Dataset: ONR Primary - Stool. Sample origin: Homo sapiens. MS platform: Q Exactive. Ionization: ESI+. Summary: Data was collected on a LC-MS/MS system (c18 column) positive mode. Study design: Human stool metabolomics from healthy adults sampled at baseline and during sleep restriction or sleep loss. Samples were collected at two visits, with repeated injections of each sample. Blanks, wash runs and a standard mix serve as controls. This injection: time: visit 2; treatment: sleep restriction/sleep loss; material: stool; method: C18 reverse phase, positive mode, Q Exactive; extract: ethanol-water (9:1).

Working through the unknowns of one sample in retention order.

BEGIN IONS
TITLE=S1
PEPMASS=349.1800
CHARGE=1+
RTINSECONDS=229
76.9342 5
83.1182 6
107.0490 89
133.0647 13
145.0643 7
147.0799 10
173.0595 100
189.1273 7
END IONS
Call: Formula candidates: C23H25O3+, score 0.76. Assuming C23H25O3+: peaks explained: 189.1273 C13H17O+, 173.0595 C11H9O2+, 147.0799 C10H11O+, 145.0643 C10H9O+, 133.0647 C9H9O+, 107.0490 C7H7O+. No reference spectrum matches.

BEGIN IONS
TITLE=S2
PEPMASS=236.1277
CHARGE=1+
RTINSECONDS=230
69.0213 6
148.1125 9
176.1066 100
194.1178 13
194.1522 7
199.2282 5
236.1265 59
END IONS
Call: C13H18NO3+; most likely C13H17NO3 as [M+H]+. No structure assigned.
Fragment ions: 148.1125 = C10H14N+ (C3H4O3 lost) | 176.1066 = C11H14NO+ (C2H4O2 lost) | 194.1178 = C11H16NO2+ (C2H2O lost) | 236.1265 = C13H18NO3+ (precursor)

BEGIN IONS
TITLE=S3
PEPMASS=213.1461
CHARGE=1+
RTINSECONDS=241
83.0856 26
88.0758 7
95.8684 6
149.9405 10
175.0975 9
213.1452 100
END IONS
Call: No formula scored well. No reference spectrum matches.
